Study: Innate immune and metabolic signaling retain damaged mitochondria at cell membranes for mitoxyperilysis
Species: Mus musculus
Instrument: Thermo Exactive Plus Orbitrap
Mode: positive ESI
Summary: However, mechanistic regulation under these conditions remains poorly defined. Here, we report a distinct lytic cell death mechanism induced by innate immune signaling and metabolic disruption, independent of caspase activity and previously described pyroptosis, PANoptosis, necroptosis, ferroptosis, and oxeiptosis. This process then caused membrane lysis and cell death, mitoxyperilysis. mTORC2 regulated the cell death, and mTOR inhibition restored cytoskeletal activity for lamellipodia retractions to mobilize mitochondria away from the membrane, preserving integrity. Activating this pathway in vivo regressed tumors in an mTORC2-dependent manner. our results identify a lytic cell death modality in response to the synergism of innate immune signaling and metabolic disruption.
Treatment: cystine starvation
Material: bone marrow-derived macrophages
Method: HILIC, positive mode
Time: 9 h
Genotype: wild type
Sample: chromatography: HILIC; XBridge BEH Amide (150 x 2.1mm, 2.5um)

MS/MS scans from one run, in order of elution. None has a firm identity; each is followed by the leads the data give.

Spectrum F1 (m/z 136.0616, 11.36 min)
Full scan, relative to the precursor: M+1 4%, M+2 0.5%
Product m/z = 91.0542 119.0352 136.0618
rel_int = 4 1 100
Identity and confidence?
The ion is C5H6N5+. This scan alone may not settle the call.

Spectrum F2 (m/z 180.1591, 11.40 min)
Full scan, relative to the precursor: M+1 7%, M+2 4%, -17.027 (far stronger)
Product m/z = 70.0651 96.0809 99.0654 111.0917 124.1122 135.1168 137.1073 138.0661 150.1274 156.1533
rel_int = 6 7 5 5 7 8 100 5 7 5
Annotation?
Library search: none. Formula: undetermined.

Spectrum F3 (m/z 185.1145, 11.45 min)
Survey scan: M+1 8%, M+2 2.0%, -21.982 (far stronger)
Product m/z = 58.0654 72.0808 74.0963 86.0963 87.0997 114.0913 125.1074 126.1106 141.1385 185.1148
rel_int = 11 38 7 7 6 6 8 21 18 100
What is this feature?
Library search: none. Formula: undetermined. Low-mass fragments fit 125.1074 C7H13N2+, 114.0913 C6H12NO+, 74.0963 C4H12N+.
